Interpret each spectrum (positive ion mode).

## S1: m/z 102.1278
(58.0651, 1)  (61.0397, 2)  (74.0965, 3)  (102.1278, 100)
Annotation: Mass differences fit C2H4 to 74.0965. Ion C6H16N+, likely [M+H]+ of C6H15N; structure open. Class: Organonitrogen compounds. Observed at 5.7 min. CE 35.
Ranked candidates for C6H15N [M+H]+: Triethylamine, CCN(CC)CC, p=0.41; hexylamine, CCCCCCN, p=0.13; other, p=0.46

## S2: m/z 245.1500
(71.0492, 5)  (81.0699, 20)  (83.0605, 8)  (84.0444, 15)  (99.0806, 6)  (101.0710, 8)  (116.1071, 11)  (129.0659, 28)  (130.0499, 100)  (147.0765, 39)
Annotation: Mass differences fit C5H7NO3 to 116.1071. [M+H]+ of C11H20N2O4; probably hexanoylglutamine, CCCCCC(=O)NC(CCC(N)=O)C(=O)O or a near isomer. Class: Carboxylic acids and derivatives. Observed at 5.7 min. CE 35.
Ranked candidates for C11H20N2O4 [M+H]+: hexanoylglutamine, CCCCCC(=O)NC(CCC(N)=O)C(=O)O, p=0.46; isocaproylglutamine, CC(C)CCC(=O)NC(CCC(N)=O)C(=O)O, p=0.29; other, p=0.25

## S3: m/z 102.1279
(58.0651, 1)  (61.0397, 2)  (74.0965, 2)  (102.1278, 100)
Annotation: Mass differences fit C2H4 to 74.0965. Ion C6H16N+, likely [M+H]+ of C6H15N; structure open. Class: Organonitrogen compounds. Observed at 5.6 min. CE 35.
Ranked candidates for C6H15N [M+H]+: Triethylamine, CCN(CC)CC, p=0.41; hexylamine, CCCCCCN, p=0.14; 1,3-Dimethylbutylamine, CC(C)CC(C)N, p=0.04; other, p=0.41

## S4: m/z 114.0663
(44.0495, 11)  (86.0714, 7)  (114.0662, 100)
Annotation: Mass differences fit CO to 86.0714. Likely Creatinine, CN1CC(=O)NC1=N (C4H7N3O, [M+H]+). Observed at 5.7 min. CE 35.
Ranked candidates for C4H7N3O [M+H]+: Creatinine, CN1CC(=O)NC1=N, p=0.84; other, p=0.16

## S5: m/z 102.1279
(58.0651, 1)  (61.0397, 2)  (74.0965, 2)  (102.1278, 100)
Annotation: Mass differences fit C2H4 to 74.0965. Ion C6H16N+, likely [M+H]+ of C6H15N; structure open. Class: Organonitrogen compounds. Observed at 5.7 min. CE 35.
Ranked candidates for C6H15N [M+H]+: Triethylamine, CCN(CC)CC, p=0.41; hexylamine, CCCCCCN, p=0.13; 1,3-Dimethylbutylamine, CC(C)CC(C)N, p=0.03; other, p=0.43

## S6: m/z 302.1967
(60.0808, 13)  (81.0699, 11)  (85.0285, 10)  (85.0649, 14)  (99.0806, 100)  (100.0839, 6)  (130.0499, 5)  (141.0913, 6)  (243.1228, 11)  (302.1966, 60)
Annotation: Mass differences fit C3H9N to 243.1228. Ion C15H28NO5+, likely [M+H]+ of C15H27NO5; structure open. Class: Fatty Acyls. Observed at 5.7 min. CE 35.

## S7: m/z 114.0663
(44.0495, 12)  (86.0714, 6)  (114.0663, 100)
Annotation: Mass differences fit CO to 86.0714. Likely Creatinine, CN1CC(=O)NC1=N (C4H7N3O, [M+H]+). Observed at 5.7 min. CE 35.
Ranked candidates for C4H7N3O [M+H]+: Creatinine, CN1CC(=O)NC1=N, p=0.85; other, p=0.15

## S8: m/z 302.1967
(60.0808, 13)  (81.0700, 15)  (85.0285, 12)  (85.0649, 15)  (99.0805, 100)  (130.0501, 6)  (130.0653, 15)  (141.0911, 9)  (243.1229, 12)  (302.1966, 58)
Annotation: Mass differences fit C3H9N to 243.1229. Ion C15H28NO5+, likely [M+H]+ of C15H27NO5; structure open. Observed at 5.7 min. CE 35.

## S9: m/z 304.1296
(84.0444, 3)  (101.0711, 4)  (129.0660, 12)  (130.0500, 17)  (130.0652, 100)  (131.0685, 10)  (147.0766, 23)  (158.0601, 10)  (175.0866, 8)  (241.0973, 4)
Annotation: Likely indol-3-ylacetylglutamine, NC(=O)CCC(NC(=O)Cc1c[nH]c2ccccc12)C(=O)O (C15H17N3O4, [M+H]+). Class: Carboxylic acids and derivatives. Observed at 5.7 min. CE 35.
Ranked candidates for C15H17N3O4 [M+H]+: indol-3-ylacetylglutamine, NC(=O)CCC(NC(=O)Cc1c[nH]c2ccccc12)C(=O)O, p=0.72; other, p=0.28

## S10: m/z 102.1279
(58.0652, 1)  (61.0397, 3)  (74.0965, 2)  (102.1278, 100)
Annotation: Mass differences fit C2H4 to 74.0965. Ion C6H16N+, likely [M+H]+ of C6H15N; structure open. Class: Organonitrogen compounds. Observed at 5.7 min. CE 35.
Ranked candidates for C6H15N [M+H]+: Triethylamine, CCN(CC)CC, p=0.41; hexylamine, CCCCCCN, p=0.13; other, p=0.46

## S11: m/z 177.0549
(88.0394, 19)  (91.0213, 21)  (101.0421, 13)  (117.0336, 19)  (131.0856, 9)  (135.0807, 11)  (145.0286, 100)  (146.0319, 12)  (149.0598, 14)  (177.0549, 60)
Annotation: Mass differences fit CO to 149.0598, CH4O to 145.0286, C2H4O2 to 117.0336. Ion C10H9O3+, likely [M+H]+ of C10H8O3; structure open. Observed at 5.7 min. CE 35.

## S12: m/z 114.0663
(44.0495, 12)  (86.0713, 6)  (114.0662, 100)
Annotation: Mass differences fit CO to 86.0713. Likely Creatinine, CN1CC(=O)NC1=N (C4H7N3O, [M+H]+). Observed at 5.7 min. CE 35.
Ranked candidates for C4H7N3O [M+H]+: Creatinine, CN1CC(=O)NC1=N, p=0.85; other, p=0.15

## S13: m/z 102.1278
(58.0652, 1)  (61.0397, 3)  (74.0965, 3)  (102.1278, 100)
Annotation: Mass differences fit C2H4 to 74.0965. Ion C6H16N+, likely [M+H]+ of C6H15N; structure open. Class: Organonitrogen compounds. Observed at 5.7 min. CE 35.
Ranked candidates for C6H15N [M+H]+: Triethylamine, CCN(CC)CC, p=0.41; hexylamine, CCCCCCN, p=0.13; other, p=0.46

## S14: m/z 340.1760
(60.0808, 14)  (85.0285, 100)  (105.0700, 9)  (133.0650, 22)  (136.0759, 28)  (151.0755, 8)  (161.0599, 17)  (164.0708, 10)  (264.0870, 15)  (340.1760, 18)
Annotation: Tentatively the lipid CAR 10:4;O2 (C17H25NO6, [M+H]+). Observed at 5.7 min. CE 35.

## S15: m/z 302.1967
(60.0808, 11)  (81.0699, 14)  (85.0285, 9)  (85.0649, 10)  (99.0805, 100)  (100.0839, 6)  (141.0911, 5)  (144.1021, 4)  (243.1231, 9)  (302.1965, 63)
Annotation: Ion C15H28NO5+, likely [M+H]+ of C15H27NO5; structure open. Observed at 5.6 min. CE 35.

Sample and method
Instrument: Thermo Orbitrap Exploris 480
Preparation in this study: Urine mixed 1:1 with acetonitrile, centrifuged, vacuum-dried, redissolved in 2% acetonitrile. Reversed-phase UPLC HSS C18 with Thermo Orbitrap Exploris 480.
Run type: pooled QC
Sample: material: Urine; sample source: Solvent Mixture
Dataset: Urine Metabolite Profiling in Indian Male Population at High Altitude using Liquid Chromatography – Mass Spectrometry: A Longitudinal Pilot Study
